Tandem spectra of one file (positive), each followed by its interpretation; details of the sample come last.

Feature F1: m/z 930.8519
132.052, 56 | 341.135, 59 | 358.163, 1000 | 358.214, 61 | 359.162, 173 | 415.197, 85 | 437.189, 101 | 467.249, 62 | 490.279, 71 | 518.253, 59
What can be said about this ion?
Ion formula probably C59H112NO6+. RT 305 s.

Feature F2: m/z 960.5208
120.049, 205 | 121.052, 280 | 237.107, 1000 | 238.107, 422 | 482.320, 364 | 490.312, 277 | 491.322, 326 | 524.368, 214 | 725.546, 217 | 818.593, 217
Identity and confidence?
No formula scored well. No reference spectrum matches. RT 368 s.

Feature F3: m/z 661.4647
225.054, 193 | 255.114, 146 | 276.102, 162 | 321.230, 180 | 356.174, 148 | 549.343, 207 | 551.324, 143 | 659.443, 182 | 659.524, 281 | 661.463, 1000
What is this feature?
Ion formula probably C37H66NaO8+. This spectrum alone may not be enough to confirm it. RT 420 s.

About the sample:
Sample origin: Homo sapiens
Instrument: maXis
Sample metadata: method: C18 reversed-phase, positive ESI, maXis qTOF; material: sputum
Title: Cross Sectional CF Sputum Samples
Accession: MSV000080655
